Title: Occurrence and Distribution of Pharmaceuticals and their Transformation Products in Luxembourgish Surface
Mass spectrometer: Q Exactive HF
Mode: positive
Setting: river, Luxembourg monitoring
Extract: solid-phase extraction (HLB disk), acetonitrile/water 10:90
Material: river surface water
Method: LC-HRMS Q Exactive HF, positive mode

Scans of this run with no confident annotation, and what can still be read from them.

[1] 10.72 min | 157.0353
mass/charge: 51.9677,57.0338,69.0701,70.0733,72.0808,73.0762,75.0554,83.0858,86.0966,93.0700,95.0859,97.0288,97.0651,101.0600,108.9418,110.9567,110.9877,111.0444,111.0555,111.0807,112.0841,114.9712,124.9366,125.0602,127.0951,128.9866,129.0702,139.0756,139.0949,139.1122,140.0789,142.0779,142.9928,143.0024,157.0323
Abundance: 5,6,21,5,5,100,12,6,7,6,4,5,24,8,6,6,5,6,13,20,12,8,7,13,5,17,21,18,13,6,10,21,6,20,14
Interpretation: Ion formula probably C4H13O2S2+. Another ion of the same compound would help confirm this.

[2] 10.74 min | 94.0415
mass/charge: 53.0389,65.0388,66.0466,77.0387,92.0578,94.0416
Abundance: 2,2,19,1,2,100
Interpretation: Losses from the precursor: CO to 66.0466. Low-mass fragments fit 77.0387 C6H5+, 65.0388 C5H5+, 53.0389 C4H5+. No confident formula. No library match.

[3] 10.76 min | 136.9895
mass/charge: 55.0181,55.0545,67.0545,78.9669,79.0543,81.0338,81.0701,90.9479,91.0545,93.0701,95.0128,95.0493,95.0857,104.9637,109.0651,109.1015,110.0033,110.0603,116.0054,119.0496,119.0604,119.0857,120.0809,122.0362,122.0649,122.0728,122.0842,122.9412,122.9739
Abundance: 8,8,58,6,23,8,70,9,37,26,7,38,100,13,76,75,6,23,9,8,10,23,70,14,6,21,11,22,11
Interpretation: Losses from the precursor: CH4O to 104.9637. Low-mass fragments fit 55.0181 C3H3O+. No confident formula. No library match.

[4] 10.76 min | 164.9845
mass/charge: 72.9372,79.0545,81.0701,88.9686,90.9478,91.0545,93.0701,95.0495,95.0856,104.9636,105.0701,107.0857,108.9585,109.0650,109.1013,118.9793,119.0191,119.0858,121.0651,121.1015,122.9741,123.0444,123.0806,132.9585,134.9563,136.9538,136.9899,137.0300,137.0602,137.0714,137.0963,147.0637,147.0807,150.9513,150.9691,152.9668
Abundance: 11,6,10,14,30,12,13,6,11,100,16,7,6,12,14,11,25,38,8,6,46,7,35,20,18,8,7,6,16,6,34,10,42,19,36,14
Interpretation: Likely iron adduct ion: FeC3H9O4+. A better scan would help confirm this.

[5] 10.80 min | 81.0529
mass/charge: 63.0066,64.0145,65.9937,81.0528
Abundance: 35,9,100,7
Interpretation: Ion formula probably C5H6N+. What was isolated is the M+1 isotope of that ion.

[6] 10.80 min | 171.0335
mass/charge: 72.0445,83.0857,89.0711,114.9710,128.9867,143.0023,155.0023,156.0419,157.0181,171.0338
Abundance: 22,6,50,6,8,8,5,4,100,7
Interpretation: Likely calcium adduct ion: CaC7H10NNa+.

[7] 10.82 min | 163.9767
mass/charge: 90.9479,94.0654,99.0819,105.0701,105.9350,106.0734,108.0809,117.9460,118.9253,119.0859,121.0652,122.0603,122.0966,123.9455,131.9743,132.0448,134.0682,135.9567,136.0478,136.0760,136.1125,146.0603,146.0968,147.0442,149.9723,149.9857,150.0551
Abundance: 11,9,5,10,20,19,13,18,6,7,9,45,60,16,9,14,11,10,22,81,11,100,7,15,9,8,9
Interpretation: Reads as inorganic or metal-containing ion.

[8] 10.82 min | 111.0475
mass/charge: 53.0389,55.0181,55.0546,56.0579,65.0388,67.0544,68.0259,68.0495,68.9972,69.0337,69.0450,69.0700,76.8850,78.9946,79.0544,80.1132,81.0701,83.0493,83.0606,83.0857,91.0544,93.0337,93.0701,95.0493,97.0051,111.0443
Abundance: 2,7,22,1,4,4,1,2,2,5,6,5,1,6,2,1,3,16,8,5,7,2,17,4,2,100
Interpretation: No confident formula. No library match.

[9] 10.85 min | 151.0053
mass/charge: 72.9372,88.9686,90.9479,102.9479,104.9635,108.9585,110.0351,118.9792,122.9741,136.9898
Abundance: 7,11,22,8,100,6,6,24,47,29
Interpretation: Reads as inorganic or metal-containing ion.

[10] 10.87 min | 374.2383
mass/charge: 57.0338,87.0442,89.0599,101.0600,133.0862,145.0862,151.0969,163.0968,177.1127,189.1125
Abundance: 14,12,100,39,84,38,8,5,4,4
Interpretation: Tentatively 1,3-bis[2-[2-(2-hydroxyethoxy)ethoxy]ethoxy]propan-2-ol, OCCOCCOCCOCC(O)COCCOCCOCCO or a related isomer (C15H32O9, [M+NH4]+). Class: Glycerolipids.
Ranked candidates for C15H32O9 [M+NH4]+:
- 1,3-bis[2-[2-(2-hydroxyethoxy)ethoxy]ethoxy]propan-2-ol, OCCOCCOCCOCC(O)COCCOCCOCCO (32%)
- OCCOCCOCC(COCCOCCO)OCCOCCO (7%)
- OCCOCCOCCOCCOCCOCCOCC(O)CO (4%)
- none of these (57%)

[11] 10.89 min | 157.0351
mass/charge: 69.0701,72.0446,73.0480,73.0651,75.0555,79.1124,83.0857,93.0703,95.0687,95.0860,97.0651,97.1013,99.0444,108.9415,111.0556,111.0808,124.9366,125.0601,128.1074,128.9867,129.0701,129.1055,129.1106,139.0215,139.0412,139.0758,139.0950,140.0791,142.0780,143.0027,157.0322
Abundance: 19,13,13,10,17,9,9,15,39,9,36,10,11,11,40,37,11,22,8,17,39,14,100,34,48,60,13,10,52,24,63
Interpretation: Ion formula probably C4H13O2S2+. Another ion of the same compound would help confirm this.

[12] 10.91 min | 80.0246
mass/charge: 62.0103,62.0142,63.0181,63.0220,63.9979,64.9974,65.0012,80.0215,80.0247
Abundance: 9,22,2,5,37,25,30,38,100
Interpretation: Losses from the precursor: H2O to 62.0142. Composition C2H7OS+; not identified further. What was isolated is the M+1 isotope of that ion.

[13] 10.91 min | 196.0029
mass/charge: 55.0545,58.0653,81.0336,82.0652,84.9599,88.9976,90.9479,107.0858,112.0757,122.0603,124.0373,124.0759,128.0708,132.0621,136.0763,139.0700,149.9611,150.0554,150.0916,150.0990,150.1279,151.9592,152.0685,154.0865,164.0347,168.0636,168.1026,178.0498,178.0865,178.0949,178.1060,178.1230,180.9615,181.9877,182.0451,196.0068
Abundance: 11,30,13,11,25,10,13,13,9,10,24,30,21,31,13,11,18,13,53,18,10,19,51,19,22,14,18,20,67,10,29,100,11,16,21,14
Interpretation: Likely iron adduct ion: FeC4H12O5+. A better scan would help confirm this.

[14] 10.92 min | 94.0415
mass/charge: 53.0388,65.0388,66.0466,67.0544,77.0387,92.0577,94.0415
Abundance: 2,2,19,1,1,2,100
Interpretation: Losses from the precursor: CO to 66.0466. Low-mass fragments fit 77.0387 C6H5+, 65.0388 C5H5+, 53.0388 C4H5+. No confident formula. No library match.

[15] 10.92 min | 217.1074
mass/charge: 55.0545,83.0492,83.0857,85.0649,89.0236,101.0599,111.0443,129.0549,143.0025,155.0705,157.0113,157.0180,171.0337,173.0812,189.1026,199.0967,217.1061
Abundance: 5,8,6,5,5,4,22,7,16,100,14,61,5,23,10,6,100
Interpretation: Likely formula C10H16O5 ([M+H]+, ion C10H17O5+). A better scan would help confirm this.
Ranked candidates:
- Lactone G (AA-DEG), O=C1CCCCC(=O)OCCOCCO1 as [M+H]+ (17%)
- bis(2-hydroxyethyl) hexanedioate, O=C(CCCCC(=O)OCCO)OCCO as [M+H-H2O]+ (5%)
- none of these (78%)
